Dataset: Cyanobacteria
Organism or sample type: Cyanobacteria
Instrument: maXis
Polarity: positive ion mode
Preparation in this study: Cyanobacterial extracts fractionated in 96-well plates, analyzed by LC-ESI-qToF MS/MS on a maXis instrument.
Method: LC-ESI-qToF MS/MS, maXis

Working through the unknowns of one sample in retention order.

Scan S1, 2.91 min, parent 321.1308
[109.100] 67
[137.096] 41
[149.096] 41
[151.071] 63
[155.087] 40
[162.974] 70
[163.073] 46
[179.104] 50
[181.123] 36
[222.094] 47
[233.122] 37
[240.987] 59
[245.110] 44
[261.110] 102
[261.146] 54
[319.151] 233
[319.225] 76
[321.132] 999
Tentative composition C15H22NaO6+.

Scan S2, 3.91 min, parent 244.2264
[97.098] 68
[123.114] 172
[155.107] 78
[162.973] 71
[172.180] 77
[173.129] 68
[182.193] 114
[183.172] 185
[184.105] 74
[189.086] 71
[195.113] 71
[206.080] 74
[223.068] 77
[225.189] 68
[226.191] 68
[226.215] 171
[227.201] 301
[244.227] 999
Tentative composition C14H30NO2+.

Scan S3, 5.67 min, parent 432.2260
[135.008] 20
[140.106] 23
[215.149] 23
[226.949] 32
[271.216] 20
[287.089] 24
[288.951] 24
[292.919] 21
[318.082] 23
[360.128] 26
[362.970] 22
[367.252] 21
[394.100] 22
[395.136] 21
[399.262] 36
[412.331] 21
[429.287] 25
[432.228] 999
Tentative composition C23H36ClNNaO3+. This ion alone may not settle the call.

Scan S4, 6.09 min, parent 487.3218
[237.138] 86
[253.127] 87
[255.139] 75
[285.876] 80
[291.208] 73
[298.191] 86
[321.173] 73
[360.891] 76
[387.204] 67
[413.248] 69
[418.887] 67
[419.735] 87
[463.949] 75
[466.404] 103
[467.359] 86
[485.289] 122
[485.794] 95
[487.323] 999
Tentative composition C24H48NaO8+. This ion alone may not settle the call.

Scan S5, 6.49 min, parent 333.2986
[113.132] 96 "C8H17+"
[127.150] 84 "C9H19+"
[133.084] 226
[150.068] 58
[151.097] 999 "C6H15O4+"
[152.098] 56
[171.132] 68
[179.072] 57
[221.148] 51
[227.210] 56
[259.128] 52
[294.129] 55
[304.958] 55
[315.147] 54
[319.286] 157 "C18H39O4+ (CH2 lost)"
[331.218] 62
[331.294] 52
[333.297] 436 "C19H41O4+ precursor"
Tentative composition C19H41O4+.
Structure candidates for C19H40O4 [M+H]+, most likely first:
  0.44 2-[2-(2-tridecoxyethoxy)ethoxy]ethanol, CCCCCCCCCCCCCOCCOCCOCCO
  0.56 not listed

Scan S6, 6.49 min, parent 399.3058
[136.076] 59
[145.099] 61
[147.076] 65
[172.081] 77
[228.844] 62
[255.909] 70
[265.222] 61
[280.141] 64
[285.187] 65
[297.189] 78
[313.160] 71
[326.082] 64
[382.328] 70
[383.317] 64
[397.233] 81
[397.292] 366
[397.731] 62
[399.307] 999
Tentative composition C21H44NaO5+. This ion alone may not settle the call.

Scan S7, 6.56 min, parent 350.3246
[113.131] 230 "C8H17+"
[133.088] 200
[147.060] 72
[151.096] 999 "C6H15O4+"
[152.101] 58
[179.088] 62
[226.098] 58
[266.195] 65
[270.314] 225 "C18H40N+ (CH4O4 lost)"
[271.322] 58
[304.066] 60
[312.153] 60
[331.299] 62
[332.274] 58
[333.302] 717 "C19H41O4+ (NH3 lost)"
[334.301] 129
[335.310] 68
[348.251] 71
Tentative composition C19H44NO4+.

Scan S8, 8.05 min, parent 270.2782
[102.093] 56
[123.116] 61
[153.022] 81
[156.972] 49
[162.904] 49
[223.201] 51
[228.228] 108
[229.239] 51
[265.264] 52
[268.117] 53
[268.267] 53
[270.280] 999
Tentative composition C17H36NO+. This scan alone may not settle the call.
